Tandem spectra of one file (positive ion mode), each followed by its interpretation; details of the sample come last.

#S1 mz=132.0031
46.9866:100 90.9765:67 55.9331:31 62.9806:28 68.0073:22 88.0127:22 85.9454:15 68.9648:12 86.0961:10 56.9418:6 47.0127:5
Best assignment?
Reads as inorganic or metal-containing ion. RT = 1.4 min

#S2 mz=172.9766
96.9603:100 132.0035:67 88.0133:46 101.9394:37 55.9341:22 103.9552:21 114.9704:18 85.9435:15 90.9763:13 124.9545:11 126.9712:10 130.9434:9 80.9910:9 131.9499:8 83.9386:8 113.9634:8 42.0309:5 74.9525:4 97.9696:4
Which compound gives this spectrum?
Reads as inorganic or metal-containing ion. RT = 1.4 min

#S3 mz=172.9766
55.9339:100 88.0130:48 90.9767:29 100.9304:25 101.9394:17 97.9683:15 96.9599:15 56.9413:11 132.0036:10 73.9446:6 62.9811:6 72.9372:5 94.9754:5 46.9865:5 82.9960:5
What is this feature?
Reads as inorganic or metal-containing ion. RT = 1.4 min

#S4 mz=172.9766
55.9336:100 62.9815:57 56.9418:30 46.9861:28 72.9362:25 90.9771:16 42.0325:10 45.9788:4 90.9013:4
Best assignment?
Reads as inorganic or metal-containing ion. RT = 1.4 min

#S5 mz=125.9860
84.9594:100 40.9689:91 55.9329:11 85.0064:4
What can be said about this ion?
Reads as inorganic or metal-containing ion. RT = 1.4 min

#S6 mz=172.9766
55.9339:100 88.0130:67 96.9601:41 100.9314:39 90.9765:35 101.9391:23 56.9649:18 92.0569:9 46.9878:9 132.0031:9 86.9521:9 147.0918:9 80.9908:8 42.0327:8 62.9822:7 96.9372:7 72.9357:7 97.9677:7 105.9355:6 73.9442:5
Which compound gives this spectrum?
Reads as inorganic or metal-containing ion. RT = 1.4 min

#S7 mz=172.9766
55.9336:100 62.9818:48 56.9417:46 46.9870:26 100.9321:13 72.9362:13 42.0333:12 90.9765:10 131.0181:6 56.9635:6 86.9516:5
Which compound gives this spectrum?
Reads as inorganic or metal-containing ion. RT = 1.4 min

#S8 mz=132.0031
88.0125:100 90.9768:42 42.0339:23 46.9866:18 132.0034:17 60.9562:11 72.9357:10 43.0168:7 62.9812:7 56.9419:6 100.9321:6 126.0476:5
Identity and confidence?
Likely salt cluster ion: C3H4NO2Na2+. A better scan would help confirm this. RT = 1.4 min

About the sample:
Species: Thapsia garganica
Preparation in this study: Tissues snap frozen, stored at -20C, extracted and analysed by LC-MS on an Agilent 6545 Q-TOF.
Dataset: Thapsia Chemical Defense
Keywords: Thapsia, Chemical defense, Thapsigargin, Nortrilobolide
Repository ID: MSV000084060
